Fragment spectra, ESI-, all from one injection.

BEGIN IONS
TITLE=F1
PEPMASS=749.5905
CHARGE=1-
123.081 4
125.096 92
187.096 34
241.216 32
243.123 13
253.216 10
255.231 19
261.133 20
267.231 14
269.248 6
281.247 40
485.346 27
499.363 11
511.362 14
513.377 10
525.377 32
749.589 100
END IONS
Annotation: Formula candidates: C45H81O8- (95% of fragment height); C40H81N2O10- (98% of fragment height). Top candidate: [M-H]- of C45H82O8. Retention time: 7.9 min. CE 35.

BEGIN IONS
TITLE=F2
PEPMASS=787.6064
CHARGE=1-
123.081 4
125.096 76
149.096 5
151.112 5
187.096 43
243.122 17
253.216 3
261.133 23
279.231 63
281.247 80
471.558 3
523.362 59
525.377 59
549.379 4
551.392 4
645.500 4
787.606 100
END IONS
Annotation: Peaks explained: 281.247 C18H33O2-, 279.231 C18H31O2-, 125.096 C8H13O-. Tentative composition C48H83O8-. Retention time: 7.9 min. CE 35.

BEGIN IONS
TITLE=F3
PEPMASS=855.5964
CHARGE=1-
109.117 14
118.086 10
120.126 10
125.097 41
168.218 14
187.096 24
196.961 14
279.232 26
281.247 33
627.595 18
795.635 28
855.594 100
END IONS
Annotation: Tentative composition C49H84NaO10-. Retention time: 7.9 min. CE 35.

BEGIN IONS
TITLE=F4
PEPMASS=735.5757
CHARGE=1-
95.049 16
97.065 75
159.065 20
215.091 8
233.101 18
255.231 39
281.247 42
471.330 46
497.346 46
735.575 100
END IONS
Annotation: Tentative composition C44H79O8-. Retention time: 7.9 min. CE 35.

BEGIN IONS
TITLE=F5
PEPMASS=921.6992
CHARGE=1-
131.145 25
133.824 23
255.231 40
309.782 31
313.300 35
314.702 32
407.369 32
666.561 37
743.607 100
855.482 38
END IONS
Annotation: Peaks explained: 743.607 C54H79O-, 255.231 C16H31O2-. Tentative composition C61H93O6-. Retention time: 7.9 min. CE 35.

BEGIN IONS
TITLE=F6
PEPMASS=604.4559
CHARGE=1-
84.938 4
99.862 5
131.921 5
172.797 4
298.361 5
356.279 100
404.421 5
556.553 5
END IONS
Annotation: Formula candidates: C36H62NO6- (39% of fragment height). Retention time: 7.9 min. CE 35.

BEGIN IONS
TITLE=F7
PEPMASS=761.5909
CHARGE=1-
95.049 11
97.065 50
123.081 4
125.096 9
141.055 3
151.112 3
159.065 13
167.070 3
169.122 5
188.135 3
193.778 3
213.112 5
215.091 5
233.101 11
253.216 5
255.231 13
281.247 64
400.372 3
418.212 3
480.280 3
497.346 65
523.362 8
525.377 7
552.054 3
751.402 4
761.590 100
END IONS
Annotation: Peaks explained: 497.346 C28H49O7-, 281.247 C18H33O2-, 255.231 C16H31O2-, 233.101 C10H17O6-, 159.065 C7H11O4-, 97.065 C6H9O-. Tentative composition C46H81O8-. Retention time: 8.0 min. CE 35.

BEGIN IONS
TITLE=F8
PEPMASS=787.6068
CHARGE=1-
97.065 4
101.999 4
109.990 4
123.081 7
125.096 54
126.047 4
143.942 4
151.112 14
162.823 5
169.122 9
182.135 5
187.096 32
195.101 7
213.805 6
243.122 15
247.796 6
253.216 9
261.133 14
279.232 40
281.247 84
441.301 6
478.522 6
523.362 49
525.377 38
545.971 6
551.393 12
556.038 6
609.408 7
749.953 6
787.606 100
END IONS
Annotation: Main product ions: 523.362 C30H51O7-, 281.247 C18H33O2-, 279.232 C18H31O2-, 125.096 C8H13O-. Tentative composition C48H83O8-. Retention time: 8.0 min. CE 35.

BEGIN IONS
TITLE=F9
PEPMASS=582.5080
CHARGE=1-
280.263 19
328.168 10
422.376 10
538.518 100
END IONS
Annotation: Precursor loses CO2 to 538.518. Tentative composition C35H68NO5-. This scan alone may not settle the call. (p = 0.84). Retention time: 8.0 min. CE 35.

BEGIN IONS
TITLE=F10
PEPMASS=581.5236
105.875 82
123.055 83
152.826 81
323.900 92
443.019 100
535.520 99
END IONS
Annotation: Precursor loses CH2O2 to 535.520. Composition C35H69N2O4-; not identified further. This scan alone may not settle the call. Much of the strong signal is not assigned to this ion. Retention time: 8.0 min. CE 35.

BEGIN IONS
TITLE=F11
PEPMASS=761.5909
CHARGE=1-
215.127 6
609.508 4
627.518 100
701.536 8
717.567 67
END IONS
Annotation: Tentative composition C46H81O8-. Retention time: 8.0 min. CE 35.

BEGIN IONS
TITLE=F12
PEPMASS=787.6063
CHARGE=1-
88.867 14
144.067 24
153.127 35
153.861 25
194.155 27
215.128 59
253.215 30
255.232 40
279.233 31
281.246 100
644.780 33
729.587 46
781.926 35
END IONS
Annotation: Tentative composition C48H83O8-. Retention time: 8.0 min. CE 35.

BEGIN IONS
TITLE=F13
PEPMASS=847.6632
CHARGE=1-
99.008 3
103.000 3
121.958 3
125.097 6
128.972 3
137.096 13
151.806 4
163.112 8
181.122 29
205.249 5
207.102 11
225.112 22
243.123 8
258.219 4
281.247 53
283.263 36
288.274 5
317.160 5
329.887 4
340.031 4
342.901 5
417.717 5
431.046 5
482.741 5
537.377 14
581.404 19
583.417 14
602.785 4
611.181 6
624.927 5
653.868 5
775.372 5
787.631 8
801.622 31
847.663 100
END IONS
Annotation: Precursor loses C2H6O to 801.622. Assigned ions: 283.263 C18H35O2-, 281.247 C18H33O2-. Tentative composition C51H91O9-. Retention time: 8.0 min. CE 35.

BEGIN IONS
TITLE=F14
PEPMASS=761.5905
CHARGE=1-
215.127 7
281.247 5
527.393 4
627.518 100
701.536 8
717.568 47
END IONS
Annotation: Tentative composition C46H81O8-. Retention time: 8.1 min. CE 35.

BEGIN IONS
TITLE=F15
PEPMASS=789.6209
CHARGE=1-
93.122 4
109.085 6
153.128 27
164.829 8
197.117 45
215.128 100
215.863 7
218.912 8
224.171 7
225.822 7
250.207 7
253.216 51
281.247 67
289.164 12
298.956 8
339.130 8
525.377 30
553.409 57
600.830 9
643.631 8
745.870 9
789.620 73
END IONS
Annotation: Main product ions: 553.409 C32H57O7-, 525.377 C30H53O7-, 281.247 C18H33O2-, 253.216 C16H29O2-, 215.128 C11H19O4-, 197.117 C11H17O3-. Tentative composition C48H85O8-. Retention time: 8.1 min. CE 35.

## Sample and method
Source: Homo sapiens
MS platform: Obitrap ID-X Tribrid
Run details: clinical group: deceased body donor; method: HILIC, negative ESI, metabolomics; decomposition stage: Fresh; time: 2-10 days (fresh, pre-placement); material: tibial bone
Dataset: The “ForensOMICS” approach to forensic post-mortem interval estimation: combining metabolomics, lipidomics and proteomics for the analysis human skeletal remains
